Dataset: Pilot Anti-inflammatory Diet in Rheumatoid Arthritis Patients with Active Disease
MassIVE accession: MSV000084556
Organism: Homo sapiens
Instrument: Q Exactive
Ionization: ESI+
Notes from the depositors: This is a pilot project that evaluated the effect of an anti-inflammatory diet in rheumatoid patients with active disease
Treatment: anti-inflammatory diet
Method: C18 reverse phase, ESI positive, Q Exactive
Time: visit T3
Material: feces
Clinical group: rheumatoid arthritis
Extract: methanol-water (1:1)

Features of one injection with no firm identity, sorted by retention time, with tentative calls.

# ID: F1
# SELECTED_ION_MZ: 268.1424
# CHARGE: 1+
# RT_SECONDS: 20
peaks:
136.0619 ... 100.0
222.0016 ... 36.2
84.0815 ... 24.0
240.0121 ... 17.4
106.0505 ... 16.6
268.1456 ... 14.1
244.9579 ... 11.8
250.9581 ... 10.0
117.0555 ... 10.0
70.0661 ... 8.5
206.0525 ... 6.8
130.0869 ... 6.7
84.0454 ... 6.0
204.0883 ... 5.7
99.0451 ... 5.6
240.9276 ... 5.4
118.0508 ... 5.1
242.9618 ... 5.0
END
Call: Small ions: 136.0619 C5H6N5+, 130.0869 C6H12NO2+, 118.0508 C4H8NO3+, 117.0555 C5H9O3+, 106.0505 C3H8NO3+, 84.0815 C5H10N+. Possible markers: 136.0619 (protonated adenine), 84.0815 (lysine or pipecolate immonium).

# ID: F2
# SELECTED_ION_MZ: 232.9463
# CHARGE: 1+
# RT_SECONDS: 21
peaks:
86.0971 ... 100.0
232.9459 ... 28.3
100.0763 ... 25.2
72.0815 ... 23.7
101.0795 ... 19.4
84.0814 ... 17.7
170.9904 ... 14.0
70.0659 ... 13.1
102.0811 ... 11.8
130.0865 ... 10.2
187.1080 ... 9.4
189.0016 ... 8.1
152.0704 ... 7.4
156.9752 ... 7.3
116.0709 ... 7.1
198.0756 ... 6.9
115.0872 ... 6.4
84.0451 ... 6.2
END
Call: Unknown.

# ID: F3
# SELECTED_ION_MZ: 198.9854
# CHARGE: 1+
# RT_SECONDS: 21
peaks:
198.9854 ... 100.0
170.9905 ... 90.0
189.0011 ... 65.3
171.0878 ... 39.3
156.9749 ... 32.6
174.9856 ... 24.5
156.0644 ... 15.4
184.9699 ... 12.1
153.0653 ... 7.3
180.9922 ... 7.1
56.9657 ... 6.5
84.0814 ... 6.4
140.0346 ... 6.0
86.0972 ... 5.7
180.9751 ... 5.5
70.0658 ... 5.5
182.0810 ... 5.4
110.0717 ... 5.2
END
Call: Likely calcium adduct ion: CaC5H7N2O2S+.
